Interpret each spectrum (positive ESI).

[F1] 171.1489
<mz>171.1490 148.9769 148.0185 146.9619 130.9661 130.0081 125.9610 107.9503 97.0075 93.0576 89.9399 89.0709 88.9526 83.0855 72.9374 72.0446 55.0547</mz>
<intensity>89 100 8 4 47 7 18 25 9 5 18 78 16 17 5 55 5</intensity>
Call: Tentative composition C9H19N2O+. Eluted at 3.9 min.

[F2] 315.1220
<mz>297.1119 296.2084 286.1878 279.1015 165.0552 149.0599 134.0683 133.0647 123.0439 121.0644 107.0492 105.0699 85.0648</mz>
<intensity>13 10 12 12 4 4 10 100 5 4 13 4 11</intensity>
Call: Tentatively 6-Hydroxyenterolactone, O=C1OCC(Cc2cccc(O)c2)C1Cc1cc(O)ccc1O or a related isomer (C18H18O5, [M+H]+). Likely class: Furanoid lignans. (p = 0.52). Eluted at 3.6 min.
Assigned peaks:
m/z 297.1119 C18H17O4+ loss of H2O
m/z 279.1015 C18H15O3+ loss of 2 H2O
m/z 165.0552 C9H9O3+
m/z 149.0599 C9H9O2+
m/z 133.0647 C9H9O+
m/z 123.0439 C7H7O2+
m/z 121.0644 C8H9O+
m/z 107.0492 C7H7O+
m/z 105.0699 C8H9+
m/z 85.0648 C5H9O+
Possible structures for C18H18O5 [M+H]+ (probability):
26% 5-Hydroxyenterolactone, O=C1OCC(Cc2cccc(O)c2)C1Cc1cc(O)cc(O)c1
10% 4'-Hydroxyenterolactone, O=C1OCC(Cc2ccc(O)c(O)c2)C1Cc1cccc(O)c1
8% 4-Hydroxyenterolactone, O=C1OCC(Cc2cccc(O)c2)C1Cc1ccc(O)c(O)c1
4% 6'-Hydroxyenterolactone, O=C1OCC(Cc2cc(O)ccc2O)C1Cc1cccc(O)c1
4% 6-Hydroxyenterolactone, O=C1OCC(Cc2cccc(O)c2)C1Cc1cc(O)ccc1O
48% not listed

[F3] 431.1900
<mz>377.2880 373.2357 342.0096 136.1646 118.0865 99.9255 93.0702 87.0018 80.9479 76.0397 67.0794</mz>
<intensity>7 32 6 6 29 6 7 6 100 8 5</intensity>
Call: By mass alone: 118.0865 C5H12NO2+, 93.0702 C7H9+, 76.0397 C2H6NO2+. No confident formula. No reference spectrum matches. Eluted at 4.0 min.

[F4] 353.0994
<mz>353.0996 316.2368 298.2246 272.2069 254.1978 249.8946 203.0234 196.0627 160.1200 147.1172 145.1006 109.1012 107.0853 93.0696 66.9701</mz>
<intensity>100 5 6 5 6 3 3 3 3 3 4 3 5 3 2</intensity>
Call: Tentative composition C18H18NaO6+. This scan alone may not settle the call. Eluted at 3.4 min.

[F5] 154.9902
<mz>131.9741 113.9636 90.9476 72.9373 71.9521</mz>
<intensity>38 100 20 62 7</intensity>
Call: Reads as inorganic or metal-containing ion. (p = 0.80). Eluted at 3.8 min.

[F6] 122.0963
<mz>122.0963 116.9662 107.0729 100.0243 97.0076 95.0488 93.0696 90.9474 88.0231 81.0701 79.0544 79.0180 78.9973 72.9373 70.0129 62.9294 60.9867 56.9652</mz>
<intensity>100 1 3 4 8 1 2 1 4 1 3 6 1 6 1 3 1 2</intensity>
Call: Composition C8H12N+; not identified further. This scan alone may not settle the call. Eluted at 3.4 min.

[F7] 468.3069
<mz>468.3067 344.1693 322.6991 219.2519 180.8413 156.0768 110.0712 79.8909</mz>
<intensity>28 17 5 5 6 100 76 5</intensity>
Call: Tentative composition C24H42N3O6+. (p = 0.65). Eluted at 3.6 min.
Assigned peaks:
m/z 468.3067 C24H42N3O6+ (precursor)
m/z 156.0768 C6H10N3O2+
m/z 110.0712 C5H8N3+

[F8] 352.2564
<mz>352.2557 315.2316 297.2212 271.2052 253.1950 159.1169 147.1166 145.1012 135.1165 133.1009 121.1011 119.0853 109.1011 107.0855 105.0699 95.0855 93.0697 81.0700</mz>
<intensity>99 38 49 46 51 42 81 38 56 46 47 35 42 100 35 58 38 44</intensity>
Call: By mass alone: 147.1166 C11H15+, 145.1012 C11H13+, 135.1165 C10H15+, 133.1009 C10H13+, 121.1011 C9H13+, 119.0853 C9H11+, 109.1011 C8H13+, 107.0855 C8H11+, 105.0699 C8H9+, 95.0855 C7H11+, 93.0697 C7H9+, 81.0700 C6H9+. No confident formula. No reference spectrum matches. Eluted at 3.4 min.

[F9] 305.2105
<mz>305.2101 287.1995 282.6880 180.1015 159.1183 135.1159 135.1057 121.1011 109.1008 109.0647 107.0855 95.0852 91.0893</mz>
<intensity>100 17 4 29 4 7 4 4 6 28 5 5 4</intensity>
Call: Composition C19H29O3+; not identified further. This scan alone may not settle the call. Eluted at 3.9 min.

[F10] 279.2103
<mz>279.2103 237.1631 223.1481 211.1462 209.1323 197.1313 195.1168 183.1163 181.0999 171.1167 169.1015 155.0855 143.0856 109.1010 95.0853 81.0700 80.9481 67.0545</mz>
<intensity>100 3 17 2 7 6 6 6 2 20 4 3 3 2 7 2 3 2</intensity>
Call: Tentative composition C21H27+. (p = 0.65). Eluted at 4.0 min.
Assigned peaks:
m/z 279.2103 C21H27+ (precursor)
m/z 237.1631 C18H21+ loss of C3H6
m/z 223.1481 C17H19+ loss of C4H8
m/z 209.1323 C16H17+ loss of C5H10
m/z 195.1168 C15H15+ loss of C6H12
m/z 183.1163 C14H15+ loss of C7H12
m/z 171.1167 C13H15+
m/z 169.1015 C13H13+
m/z 155.0855 C12H11+
m/z 143.0856 C11H11+
m/z 109.1010 C8H13+
m/z 95.0853 C7H11+
m/z 81.0700 C6H9+
m/z 67.0545 C5H7+

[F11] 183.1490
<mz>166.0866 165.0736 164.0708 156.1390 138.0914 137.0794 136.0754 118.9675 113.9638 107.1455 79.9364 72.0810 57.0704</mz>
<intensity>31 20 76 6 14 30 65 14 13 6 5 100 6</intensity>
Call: Composition C10H19N2O+; not identified further. Much of the strong signal is not assigned to this ion. Eluted at 3.3 min.

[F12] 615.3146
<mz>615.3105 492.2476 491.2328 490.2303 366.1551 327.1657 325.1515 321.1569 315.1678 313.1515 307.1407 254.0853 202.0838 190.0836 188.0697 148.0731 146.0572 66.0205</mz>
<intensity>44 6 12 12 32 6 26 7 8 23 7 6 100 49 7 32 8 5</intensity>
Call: Tentatively Urobilinogen, CCC1=C(C)C(Cc2[nH]c(Cc3[nH]c(CC4NC(=O)C(C)=C4CC)c(C)c3CCC(=O)O)c(CCC(=O)O)c2C)NC1=O (C33H44N4O6, [M+Na]+). Likely class: Tetrapyrroles and derivatives. (p = 0.69). Eluted at 3.9 min.
Assigned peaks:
m/z 615.3105 C33H44N4NaO6+ (precursor)
m/z 491.2328 C32H31N2O3+
m/z 490.2303 C26H33N3NaO5+
m/z 366.1551 C19H23N2NaO4+•
m/z 327.1657 C14H23N4O5+
m/z 321.1569 C18H22N2NaO2+
m/z 315.1678 C16H24N2NaO3+
m/z 202.0838 C10H13NNaO2+
m/z 190.0836 C9H13NNaO2+
m/z 188.0697 C11H10NO2+
m/z 148.0731 C7H11NNaO+
m/z 146.0572 C7H9NNaO+
Possible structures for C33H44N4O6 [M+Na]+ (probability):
69% Urobilinogen, CCC1=C(C)C(Cc2[nH]c(Cc3[nH]c(CC4NC(=O)C(C)=C4CC)c(C)c3CCC(=O)O)c(CCC(=O)O)c2C)NC1=O
8% CCC1=C(C)C(Cc2[nH]c(Cc3[nH]c(CC4NC(=O)C(CC)=C4C)c(C)c3CCC(=O)O)c(CCC(=O)O)c2C)NC1=O
23% not listed

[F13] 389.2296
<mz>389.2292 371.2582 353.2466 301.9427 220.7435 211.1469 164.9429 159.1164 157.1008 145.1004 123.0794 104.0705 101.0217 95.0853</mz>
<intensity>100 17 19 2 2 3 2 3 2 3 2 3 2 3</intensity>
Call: Composition C21H34NaO5+; not identified further. This scan alone may not settle the call. Eluted at 3.7 min.

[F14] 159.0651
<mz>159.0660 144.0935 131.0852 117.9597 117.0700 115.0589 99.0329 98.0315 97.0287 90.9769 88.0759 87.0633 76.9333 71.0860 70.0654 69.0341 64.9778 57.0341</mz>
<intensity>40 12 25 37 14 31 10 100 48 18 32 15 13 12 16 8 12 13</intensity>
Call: By mass alone: 97.0287 C5H5O2+, 71.0860 C5H11+. No confident formula. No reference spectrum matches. Eluted at 3.9 min.

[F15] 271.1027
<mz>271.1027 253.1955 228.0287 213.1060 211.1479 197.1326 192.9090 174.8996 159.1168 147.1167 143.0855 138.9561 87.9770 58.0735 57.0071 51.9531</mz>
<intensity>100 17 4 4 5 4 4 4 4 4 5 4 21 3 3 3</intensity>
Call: No confident formula. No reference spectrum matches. Eluted at 4.0 min.

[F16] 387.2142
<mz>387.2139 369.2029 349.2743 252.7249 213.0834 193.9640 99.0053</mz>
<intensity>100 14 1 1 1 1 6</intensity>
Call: Tentative composition C21H32NaO5+. (p = 0.89). Eluted at 3.5 min.
Assigned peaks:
m/z 387.2139 C21H32NaO5+ (precursor)
m/z 369.2029 C21H30NaO4+ loss of H2O
m/z 99.0053 C2H4NaO3+

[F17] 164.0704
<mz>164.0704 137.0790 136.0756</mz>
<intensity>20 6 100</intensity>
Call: Composition C9H10NO2+; not identified further. This scan alone may not settle the call. (p = 0.98). Eluted at 3.4 min.
Assigned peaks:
m/z 164.0704 C9H10NO2+ (precursor)
m/z 136.0756 C8H10NO+ loss of CO
Possible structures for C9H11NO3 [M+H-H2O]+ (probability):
27% Tyrosine, NC(Cc1ccc(O)cc1)C(=O)O
73% not listed

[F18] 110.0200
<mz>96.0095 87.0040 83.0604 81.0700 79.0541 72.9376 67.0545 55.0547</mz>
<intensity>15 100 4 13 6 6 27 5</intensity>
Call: Likely magnesium adduct ion: MgC2H4N3O+. This scan alone may not settle the call. (p = 0.90). Eluted at 3.6 min.

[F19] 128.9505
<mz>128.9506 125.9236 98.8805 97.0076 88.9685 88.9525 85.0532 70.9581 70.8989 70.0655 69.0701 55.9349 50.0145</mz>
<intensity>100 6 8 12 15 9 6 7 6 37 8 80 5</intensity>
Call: Reads as inorganic or metal-containing ion. This scan alone may not settle the call. (p = 0.78). Eluted at 3.3 min.

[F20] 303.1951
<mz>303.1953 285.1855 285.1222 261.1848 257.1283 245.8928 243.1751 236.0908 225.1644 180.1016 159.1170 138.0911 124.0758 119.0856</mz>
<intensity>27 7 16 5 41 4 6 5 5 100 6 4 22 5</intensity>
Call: Tentative composition C19H27O3+. This scan alone may not settle the call. Much of the strong signal is not assigned to this ion. Eluted at 3.6 min.

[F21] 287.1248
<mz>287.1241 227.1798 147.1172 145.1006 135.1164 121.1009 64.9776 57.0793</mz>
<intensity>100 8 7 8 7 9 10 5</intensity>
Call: Tentative composition C15H20NaO4+. (p = 0.66). Eluted at 4.0 min.
Assigned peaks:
m/z 287.1241 C15H20NaO4+ (precursor)
m/z 147.1172 C11H15+
m/z 145.1006 C11H13+
m/z 135.1164 C10H15+
m/z 121.1009 C9H13+

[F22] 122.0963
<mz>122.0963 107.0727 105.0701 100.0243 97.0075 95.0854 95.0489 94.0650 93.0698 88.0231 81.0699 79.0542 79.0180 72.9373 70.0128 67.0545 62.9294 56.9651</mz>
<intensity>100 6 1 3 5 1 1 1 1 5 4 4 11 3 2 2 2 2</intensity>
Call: Composition C8H12N+; not identified further. Eluted at 4.1 min.

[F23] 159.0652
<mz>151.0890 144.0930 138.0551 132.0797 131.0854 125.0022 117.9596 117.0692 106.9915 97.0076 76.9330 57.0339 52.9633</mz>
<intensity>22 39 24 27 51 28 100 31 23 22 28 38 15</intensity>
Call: Tentative composition C7H11O4+. This scan alone may not settle the call. Eluted at 3.4 min.

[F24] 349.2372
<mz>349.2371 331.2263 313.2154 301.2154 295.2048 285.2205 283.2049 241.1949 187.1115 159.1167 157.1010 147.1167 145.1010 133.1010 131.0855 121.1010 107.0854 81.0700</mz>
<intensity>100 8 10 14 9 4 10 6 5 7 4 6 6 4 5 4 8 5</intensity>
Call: Tentatively Alfadolone, CC12CC(=O)C3C(CCC4CC(O)CCC43C)C1CCC2C(=O)CO (C21H32O4, [M+H]+). Likely class: Steroids and steroid derivatives. (p = 0.61). Eluted at 3.4 min.
Assigned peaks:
m/z 349.2371 C21H33O4+ (precursor)
m/z 331.2263 C21H31O3+ loss of H2O
m/z 313.2154 C21H29O2+ loss of 2 H2O
m/z 301.2154 C20H29O2+ loss of CH4O2
m/z 295.2048 C21H27O+ loss of 3 H2O
m/z 285.2205 C20H29O+ loss of CH2O2 + H2O
m/z 283.2049 C20H27O+ loss of CH6O3
m/z 241.1949 C18H25+
m/z 187.1115 C13H15O+
m/z 159.1167 C12H15+
m/z 157.1010 C12H13+
m/z 147.1167 C11H15+
m/z 145.1010 C11H13+
m/z 133.1010 C10H13+
m/z 131.0855 C10H11+
m/z 121.1010 C9H13+
m/z 107.0854 C8H11+
m/z 81.0700 C6H9+
Possible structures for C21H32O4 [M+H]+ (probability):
61% Alfadolone, CC12CC(=O)C3C(CCC4CC(O)CCC43C)C1CCC2C(=O)CO
7% CC(=O)C1(O)CCC2C3CCC4CC(O)CCC4(C)C3C(=O)CC21C
5% CC12CCCCC1CCC1C2C2CC3(C(O)O2)C(C(=O)CO)CCC13
4% CC12CCC(O)CC1CCC1C2C(=O)CC2(C)C1CCC(=O)C2(C)O
23% not listed

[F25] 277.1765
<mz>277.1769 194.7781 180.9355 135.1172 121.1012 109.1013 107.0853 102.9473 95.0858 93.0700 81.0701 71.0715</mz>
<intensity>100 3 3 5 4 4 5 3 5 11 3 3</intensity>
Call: Tentative composition C15H26NaO3+. (p = 0.67). Eluted at 3.8 min.
Assigned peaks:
m/z 277.1769 C15H26NaO3+ (precursor)
m/z 135.1172 C10H15+
m/z 121.1012 C9H13+
m/z 109.1013 C8H13+
m/z 107.0853 C8H11+
m/z 95.0858 C7H11+
m/z 93.0700 C7H9+
m/z 81.0701 C6H9+

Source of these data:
Organism: Rattus
Instrument: Q Exactive
Preparation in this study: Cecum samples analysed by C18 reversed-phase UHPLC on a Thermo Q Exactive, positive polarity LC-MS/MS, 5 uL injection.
Material: cecum
Method: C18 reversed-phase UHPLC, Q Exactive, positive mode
Data set: SEED - Rat Cecum
Tags: SEED, CMI, rat, cecum
Repository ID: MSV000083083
